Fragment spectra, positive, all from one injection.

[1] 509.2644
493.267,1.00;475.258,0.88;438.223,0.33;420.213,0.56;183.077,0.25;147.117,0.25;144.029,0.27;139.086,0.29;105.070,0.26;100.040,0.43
Ion formula C29H37N2O6+; adduct and structure open. Likely class: Prenol lipids. tR 12.5 min.
Peak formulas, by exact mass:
  m/z 183.077 C8H11N2O3+
  m/z 147.117 C11H15+
  m/z 144.029 C5H6NO4+
  m/z 139.086 C7H11N2O+
  m/z 105.070 C8H9+
  m/z 100.040 C4H6NO2+

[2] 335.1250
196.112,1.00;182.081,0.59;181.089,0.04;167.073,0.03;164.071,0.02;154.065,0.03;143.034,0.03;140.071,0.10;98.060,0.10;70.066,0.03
Small ions: 140.071 C7H10NO2+, 98.060 C5H8NO+. tR 12.5 min.

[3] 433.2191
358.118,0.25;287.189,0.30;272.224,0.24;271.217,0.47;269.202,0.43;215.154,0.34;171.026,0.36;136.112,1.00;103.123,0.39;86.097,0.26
Formula candidates: C20H29N6O5+ (78% of fragment height). Small ions: 136.112 C9H14N+, 103.123 C5H15N2+, 86.097 C5H12N+. tR 12.6 min.

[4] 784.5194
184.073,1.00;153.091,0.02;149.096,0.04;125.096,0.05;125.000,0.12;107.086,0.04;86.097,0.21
Small ions: 125.096 C8H13O+, 86.097 C5H12N+. tR 13.0 min.

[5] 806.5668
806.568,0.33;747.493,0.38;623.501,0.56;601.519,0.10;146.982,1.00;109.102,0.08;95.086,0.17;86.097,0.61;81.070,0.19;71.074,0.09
C44H82NNaO8P+; most likely C44H82NO8P as [M+Na]+. No structure assigned. Likely class: Glycerophospholipids. tR 13.0 min.
Peak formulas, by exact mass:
  m/z 806.568 C44H82NNaO8P+ (precursor)
  m/z 747.493 C41H73NaO8P+
  m/z 146.982 C2H5NaO4P+
  m/z 109.102 C8H13+
  m/z 95.086 C7H11+
  m/z 86.097 C5H12N+
  m/z 81.070 C6H9+

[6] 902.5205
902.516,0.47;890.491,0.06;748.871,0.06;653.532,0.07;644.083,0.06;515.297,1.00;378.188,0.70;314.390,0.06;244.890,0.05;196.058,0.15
C47H77NNaO14+; most likely C47H77NO14 as [M+Na]+. No structure assigned. tR 13.2 min.
Peak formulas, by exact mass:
  m/z 902.516 C47H77NNaO14+ (precursor)
  m/z 515.297 C28H44NaO7+
  m/z 196.058 C7H11NNaO4+

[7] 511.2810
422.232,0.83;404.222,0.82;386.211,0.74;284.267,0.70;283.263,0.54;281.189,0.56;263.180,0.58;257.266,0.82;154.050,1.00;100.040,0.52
C29H39N2O6+; most likely C29H38N2O6 as [M+H]+. No structure assigned. tR 13.2 min.
Peak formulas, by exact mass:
  m/z 422.232 C26H32NO4+
  m/z 404.222 C26H30NO3+
  m/z 386.211 C26H28NO2+
  m/z 263.180 C20H23+
  m/z 154.050 C7H8NO3+
  m/z 100.040 C4H6NO2+

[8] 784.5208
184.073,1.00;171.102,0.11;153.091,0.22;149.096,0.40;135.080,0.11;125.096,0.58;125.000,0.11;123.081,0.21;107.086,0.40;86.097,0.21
Small ions: 171.102 C9H15O3+, 149.096 C10H13O+, 135.080 C9H11O+, 125.096 C8H13O+, 123.081 C8H11O+, 107.086 C8H11+, 86.097 C5H12N+. tR 13.2 min.

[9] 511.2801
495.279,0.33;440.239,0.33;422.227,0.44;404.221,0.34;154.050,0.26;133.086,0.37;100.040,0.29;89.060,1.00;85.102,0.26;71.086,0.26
C29H39N2O6+; most likely C29H38N2O6 as [M+H]+. No structure assigned. A better scan would help confirm this. tR 13.3 min.
Peak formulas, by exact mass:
  m/z 404.221 C23H32O6+•
  m/z 154.050 C7H8NO3+
  m/z 100.040 C4H6NO2+
  m/z 85.102 C6H13+
  m/z 71.086 C5H11+

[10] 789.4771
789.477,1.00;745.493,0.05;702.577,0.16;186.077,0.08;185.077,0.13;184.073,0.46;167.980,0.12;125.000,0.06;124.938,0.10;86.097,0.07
Small ions: 86.097 C5H12N+. tR 13.6 min.

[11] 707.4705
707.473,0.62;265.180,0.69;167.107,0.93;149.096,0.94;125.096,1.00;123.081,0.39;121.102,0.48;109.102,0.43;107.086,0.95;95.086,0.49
Ion formula C40H67O10+; adduct and structure open. tR 13.6 min.
Possible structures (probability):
  Nigericin, COC1CC(CC2CCC(C)C(C(C)C(=O)O)O2)OC2(OC(C)(C3CCC(C)(C4OC(C5OC(O)(CO)C(C)CC5C)CC4C)O3)CC2C)C1C as [M+H-H2O]+ (30%)
  COC1CC(CC2CCC(C)C(C(C)C(=O)O)O2)OC2(OC(C)(C3CCC(C)(C4OC(C5OC(C=O)C(C)CC5C)CC4C)O3)CC2C)C1C as [M+H]+ (14%)
  Abierixin, COC1CC(CC(O)CCC(C)C=C(C)C(=O)O)OC2(OC(C)(C3CCC(C)(C4OC(C5OC(O)(CO)C(C)CC5C)CC4C)O3)CC2C)C1C as [M+H-H2O]+ (5%)
  none of these (51%)
Peak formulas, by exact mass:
  m/z 707.473 C40H67O10+ (precursor)
  m/z 265.180 C16H25O3+
  m/z 167.107 C10H15O2+
  m/z 149.096 C10H13O+
  m/z 125.096 C8H13O+
  m/z 123.081 C8H11O+
  m/z 121.102 C9H13+
  m/z 109.102 C8H13+
  m/z 107.086 C8H11+
  m/z 95.086 C7H11+

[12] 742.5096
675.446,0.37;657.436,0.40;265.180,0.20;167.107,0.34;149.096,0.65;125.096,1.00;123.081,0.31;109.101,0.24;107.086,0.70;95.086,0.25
Tentatively Nigericin, COC1CC(CC2CCC(C)C(C(C)C(=O)O)O2)OC2(OC(C)(C3CCC(C)(C4OC(C5OC(O)(CO)C(C)CC5C)CC4C)O3)CC2C)C1C (C40H68O11, [M+NH4]+). tR 13.7 min.
Possible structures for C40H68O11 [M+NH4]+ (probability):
  Nigericin, COC1CC(CC2CCC(C)C(C(C)C(=O)O)O2)OC2(OC(C)(C3CCC(C)(C4OC(C5OC(O)(CO)C(C)CC5C)CC4C)O3)CC2C)C1C (52%)
  Abierixin, COC1CC(CC(O)CCC(C)C=C(C)C(=O)O)OC2(OC(C)(C3CCC(C)(C4OC(C5OC(O)(CO)C(C)CC5C)CC4C)O3)CC2C)C1C (12%)
  CC1CC(C)C(O)(CO)OC1C1CC(C)C(C2(C)CCC(C3(C)CC(C)C4(OC(CC5CCC(C)C(C(C)C(=O)O)O5)CC(CO)C4C)O3)O2)O1 (4%)
  none of these (32%)
Peak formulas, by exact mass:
  m/z 675.446 C39H63O9+
  m/z 657.436 C39H61O8+
  m/z 265.180 C16H25O3+
  m/z 167.107 C10H15O2+
  m/z 149.096 C10H13O+
  m/z 125.096 C8H13O+
  m/z 123.081 C8H11O+
  m/z 109.101 C8H13+
  m/z 107.086 C8H11+
  m/z 95.086 C7H11+

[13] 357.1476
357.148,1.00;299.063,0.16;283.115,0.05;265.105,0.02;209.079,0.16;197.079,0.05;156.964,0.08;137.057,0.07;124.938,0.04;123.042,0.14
Unknown. tR 13.9 min.

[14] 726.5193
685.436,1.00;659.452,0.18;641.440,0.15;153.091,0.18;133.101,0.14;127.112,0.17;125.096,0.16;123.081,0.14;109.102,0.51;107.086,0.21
Small ions: 133.101 C10H13+, 127.112 C8H15O+, 125.096 C8H13O+, 123.081 C8H11O+, 109.102 C8H13+, 107.086 C8H11+. tR 14.0 min.

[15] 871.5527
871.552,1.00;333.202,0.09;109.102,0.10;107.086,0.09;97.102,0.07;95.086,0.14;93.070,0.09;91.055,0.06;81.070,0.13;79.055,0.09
Small ions: 109.102 C8H13+, 107.086 C8H11+, 97.102 C7H13+, 95.086 C7H11+, 93.070 C7H9+, 91.055 C7H7+, 81.070 C6H9+, 79.055 C6H7+. tR 14.0 min.

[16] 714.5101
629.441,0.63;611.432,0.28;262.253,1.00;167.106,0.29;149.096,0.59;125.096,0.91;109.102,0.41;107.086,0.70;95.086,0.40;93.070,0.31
Small ions: 149.096 C10H13O+, 125.096 C8H13O+, 109.102 C8H13+, 107.086 C8H11+, 95.086 C7H11+, 93.070 C7H9+. tR 14.0 min.

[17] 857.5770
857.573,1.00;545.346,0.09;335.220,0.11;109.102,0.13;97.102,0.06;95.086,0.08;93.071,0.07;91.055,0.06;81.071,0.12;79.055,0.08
Small ions: 109.102 C8H13+, 95.086 C7H11+, 93.071 C7H9+, 81.071 C6H9+. tR 14.1 min.

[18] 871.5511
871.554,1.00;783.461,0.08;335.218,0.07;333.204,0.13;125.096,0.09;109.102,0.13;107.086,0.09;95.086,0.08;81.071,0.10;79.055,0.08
Small ions: 125.096 C8H13O+, 109.102 C8H13+, 107.086 C8H11+, 95.086 C7H11+, 81.071 C6H9+, 79.055 C6H7+. tR 14.1 min.

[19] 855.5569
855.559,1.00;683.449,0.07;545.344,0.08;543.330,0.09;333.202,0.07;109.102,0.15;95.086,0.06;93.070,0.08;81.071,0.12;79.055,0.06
Small ions: 109.102 C8H13+, 95.086 C7H11+, 93.070 C7H9+, 81.071 C6H9+. tR 14.3 min.

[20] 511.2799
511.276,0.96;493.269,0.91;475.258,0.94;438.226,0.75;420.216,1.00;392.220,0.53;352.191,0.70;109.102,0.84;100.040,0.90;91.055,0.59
C29H39N2O6+; most likely C29H38N2O6 as [M+H]+. No structure assigned. tR 14.3 min.
Possible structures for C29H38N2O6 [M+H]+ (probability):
  Maltophilin, CCC1CC2CC3C4CC=CC(=O)NCCC(O)C5NC(=O)C(=C(O)C=CC4CC(=O)C3C2C1C)C5=O (10%)
  none of these (90%)
Peak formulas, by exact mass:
  m/z 511.276 C29H39N2O6+ (precursor)
  m/z 493.269 C29H37N2O5+
  m/z 392.220 C22H32O6+•
  m/z 352.191 C22H26NO3+
  m/z 109.102 C8H13+
  m/z 100.040 C4H6NO2+
  m/z 91.055 C7H7+

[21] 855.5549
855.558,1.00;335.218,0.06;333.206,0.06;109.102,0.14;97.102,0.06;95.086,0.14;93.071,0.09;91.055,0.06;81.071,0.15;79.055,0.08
Small ions: 109.102 C8H13+, 97.102 C7H13+, 95.086 C7H11+, 91.055 C7H7+, 81.071 C6H9+, 79.055 C6H7+. tR 14.4 min.

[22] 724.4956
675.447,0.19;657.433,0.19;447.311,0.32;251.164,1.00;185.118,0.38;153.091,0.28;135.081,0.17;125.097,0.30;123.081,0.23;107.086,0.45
Small ions: 135.081 C9H11O+, 125.097 C8H13O+, 123.081 C8H11O+, 107.086 C8H11+. tR 14.5 min.

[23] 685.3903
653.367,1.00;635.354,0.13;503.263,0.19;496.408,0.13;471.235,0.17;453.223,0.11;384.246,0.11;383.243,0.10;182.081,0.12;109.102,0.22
Neutral losses: CH4O to 653.367. Small ions: 109.102 C8H13+. tR 14.5 min.

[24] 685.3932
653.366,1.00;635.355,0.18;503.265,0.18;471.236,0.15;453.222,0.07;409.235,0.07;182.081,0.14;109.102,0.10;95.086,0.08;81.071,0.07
Small ions: 109.102 C8H13+, 95.086 C7H11+. tR 14.6 min.

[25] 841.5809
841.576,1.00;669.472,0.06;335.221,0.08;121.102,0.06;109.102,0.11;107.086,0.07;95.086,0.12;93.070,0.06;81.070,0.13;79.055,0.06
Small ions: 121.102 C9H13+, 95.086 C7H11+, 93.070 C7H9+, 81.070 C6H9+. tR 14.6 min.

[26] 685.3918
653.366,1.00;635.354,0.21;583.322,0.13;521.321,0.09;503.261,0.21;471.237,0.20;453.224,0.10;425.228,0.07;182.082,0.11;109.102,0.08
Neutral losses: CH4O to 653.366. Small ions: 109.102 C8H13+. tR 14.6 min.

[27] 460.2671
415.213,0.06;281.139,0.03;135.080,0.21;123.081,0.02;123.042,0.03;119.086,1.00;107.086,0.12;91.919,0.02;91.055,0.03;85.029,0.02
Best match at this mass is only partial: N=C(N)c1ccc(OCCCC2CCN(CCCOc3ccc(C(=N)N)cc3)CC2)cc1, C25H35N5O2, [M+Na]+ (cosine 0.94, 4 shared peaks). Formula candidates: C24H39NNaO6+ (77% of fragment height). Small ions: 135.080 C9H11O+, 119.086 C9H11+, 107.086 C8H11+. tR 14.7 min.

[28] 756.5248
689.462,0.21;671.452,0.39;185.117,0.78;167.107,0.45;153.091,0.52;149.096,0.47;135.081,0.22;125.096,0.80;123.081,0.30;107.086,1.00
C41H74NO11+; most likely C41H70O11 as [M+NH4]+. No structure assigned. tR 14.8 min.
Possible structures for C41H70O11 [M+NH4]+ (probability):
  COC1CC(CC2CCC(C)C(C(C)C(=O)O)O2)OC2(OC(C)(C3CCC(C)(C4OC(C5OC(CO)(OC)C(C)CC5C)CC4C)O3)CC2C)C1C (8%)
  COCC1(O)OC(C2CC(C)C(C3(C)CCC(C4(C)CC(C)C5(OC(CC6CCC(C)C(C(C)C(=O)O)O6)CC(OC)C5C)O4)O3)O2)C(C)CC1C (4%)
  COC(=O)C(C)C1OC(CC2CC(OC)C(C)C3(O2)OC(C)(C2CCC(C)(C4OC(C5OC(O)(CO)C(C)CC5C)CC4C)O2)CC3C)CCC1C (in silico) (4%)
  COC1CC(CC(O)CCC(C)C=C(C)C(=O)O)OC2(OC(C)(C3CCC(C)(C4OC(C5OC(OC)(OC)C(C)CC5C)CC4C)O3)CC2C)C1C (4%)
  none of these (80%)
Peak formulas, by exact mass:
  m/z 689.462 C40H65O9+
  m/z 671.452 C40H63O8+
  m/z 185.117 C10H17O3+
  m/z 167.107 C10H15O2+
  m/z 153.091 C9H13O2+
  m/z 149.096 C10H13O+
  m/z 135.081 C9H11O+
  m/z 125.096 C8H13O+
  m/z 123.081 C8H11O+
  m/z 107.086 C8H11+

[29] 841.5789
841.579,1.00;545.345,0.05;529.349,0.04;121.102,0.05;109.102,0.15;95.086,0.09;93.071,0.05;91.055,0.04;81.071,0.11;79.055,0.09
Best ion formula, uncertain: C48H82NaO10+. tR 14.9 min.
Peak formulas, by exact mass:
  m/z 841.579 C48H82NaO10+ (precursor)
  m/z 545.345 C30H50NaO7+
  m/z 529.349 C30H50NaO6+
  m/z 121.102 C9H13+
  m/z 109.102 C8H13+
  m/z 95.086 C7H11+
  m/z 93.071 C7H9+
  m/z 91.055 C7H7+
  m/z 81.071 C6H9+
  m/z 79.055 C6H7+

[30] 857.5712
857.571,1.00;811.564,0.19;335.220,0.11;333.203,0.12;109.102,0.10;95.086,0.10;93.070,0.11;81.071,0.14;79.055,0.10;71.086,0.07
Small ions: 109.102 C8H13+, 95.086 C7H11+, 93.070 C7H9+, 81.071 C6H9+. tR 14.9 min.

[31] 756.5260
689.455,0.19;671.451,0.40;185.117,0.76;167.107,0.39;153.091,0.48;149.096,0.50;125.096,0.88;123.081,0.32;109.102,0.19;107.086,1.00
C41H74NO11+; most likely C41H70O11 as [M+NH4]+. No structure assigned. tR 14.9 min.
Possible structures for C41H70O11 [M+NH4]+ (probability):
  COC1CC(CC2CCC(C)C(C(C)C(=O)O)O2)OC2(OC(C)(C3CCC(C)(C4OC(C5OC(CO)(OC)C(C)CC5C)CC4C)O3)CC2C)C1C (8%)
  COCC1(O)OC(C2CC(C)C(C3(C)CCC(C4(C)CC(C)C5(OC(CC6CCC(C)C(C(C)C(=O)O)O6)CC(OC)C5C)O4)O3)O2)C(C)CC1C (4%)
  COC(=O)C(C)C1OC(CC2CC(OC)C(C)C3(O2)OC(C)(C2CCC(C)(C4OC(C5OC(O)(CO)C(C)CC5C)CC4C)O2)CC3C)CCC1C (in silico) (4%)
  COC1CC(CC(O)CCC(C)C=C(C)C(=O)O)OC2(OC(C)(C3CCC(C)(C4OC(C5OC(OC)(OC)C(C)CC5C)CC4C)O3)CC2C)C1C (4%)
  none of these (80%)
Peak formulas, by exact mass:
  m/z 185.117 C10H17O3+
  m/z 167.107 C10H15O2+
  m/z 153.091 C9H13O2+
  m/z 149.096 C10H13O+
  m/z 125.096 C8H13O+
  m/z 123.081 C8H11O+
  m/z 109.102 C8H13+
  m/z 107.086 C8H11+

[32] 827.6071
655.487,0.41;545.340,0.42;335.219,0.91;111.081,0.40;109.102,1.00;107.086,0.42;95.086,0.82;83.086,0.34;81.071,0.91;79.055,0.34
Small ions: 111.081 C7H11O+, 109.102 C8H13+, 107.086 C8H11+, 95.086 C7H11+, 81.071 C6H9+, 79.055 C6H7+. tR 15.0 min.

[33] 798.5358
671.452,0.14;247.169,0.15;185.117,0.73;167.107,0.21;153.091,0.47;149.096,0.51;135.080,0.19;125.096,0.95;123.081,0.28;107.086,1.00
Tentatively COC(=O)C(C)C1OC(CC2CC(OC)C(C)C3(O2)OC(C)(C2CCC(C)(C4OC(C5OC(O)(COC(C)=O)C(C)CC5C)CC4C)O2)CC3C)CCC1C or a related isomer (C43H72O12, [M+NH4]+). tR 15.1 min.
Possible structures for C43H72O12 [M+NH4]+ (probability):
  COC(=O)C(C)C1OC(CC2CC(OC)C(C)C3(O2)OC(C)(C2CCC(C)(C4OC(C5OC(O)(COC(C)=O)C(C)CC5C)CC4C)O2)CC3C)CCC1C (27%)
  COC1CC(CC2CCC(C)C(C(C)C(=O)O)O2)OC2(OC(C)(C3CCC(C)(C4OC(C5OC(COC(C)=O)(OC)C(C)CC5C)CC4C)O3)CC2C)C1C (in silico) (3%)
  none of these (70%)
Peak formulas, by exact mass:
  m/z 671.452 C40H63O8+
  m/z 247.169 C16H23O2+
  m/z 185.117 C10H17O3+
  m/z 167.107 C10H15O2+
  m/z 153.091 C9H13O2+
  m/z 149.096 C10H13O+
  m/z 135.080 C9H11O+
  m/z 125.096 C8H13O+
  m/z 123.081 C8H11O+
  m/z 107.086 C8H11+

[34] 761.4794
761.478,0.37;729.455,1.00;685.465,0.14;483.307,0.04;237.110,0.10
Tentatively COC1CC(CC2CCC(C)C(C(C)C(=O)O)O2)OC2(OC(C)(C3CCC(C)(C4OC(C5OC(CO)(OC)C(C)CC5C)CC4C)O3)CC2C)C1C or a related isomer (C41H70O11, [M+Na]+). tR 15.1 min.
Possible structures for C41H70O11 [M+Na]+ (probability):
  COC1CC(CC2CCC(C)C(C(C)C(=O)O)O2)OC2(OC(C)(C3CCC(C)(C4OC(C5OC(CO)(OC)C(C)CC5C)CC4C)O3)CC2C)C1C (9%)
  COC1CC(CC2CCC(C)C(C(C)C(=O)O)O2)OC2(OC(C)(C3CCC(C)(C4OC(C5OC(OC)(OC)C(C)CC5C)CC4C)O3)CC2C)C1C (in silico) (4%)
  none of these (87%)
Peak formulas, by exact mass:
  m/z 761.478 C41H70NaO11+ (precursor)
  m/z 729.455 C40H66NaO10+
  m/z 685.465 C39H66NaO8+
  m/z 237.110 C11H18NaO4+

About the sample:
Sample origin: Streptomyces clavuligerus
MS platform: Q Exactive
Study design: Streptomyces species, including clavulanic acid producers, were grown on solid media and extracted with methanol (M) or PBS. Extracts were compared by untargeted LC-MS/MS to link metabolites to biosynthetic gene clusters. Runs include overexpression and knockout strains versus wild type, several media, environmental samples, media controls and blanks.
Extract: methanol
Genotype: nocE overexpression
Project: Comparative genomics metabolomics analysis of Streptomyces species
Keywords: Clavulanic acid, Streptomyces, Microbial metabolomics
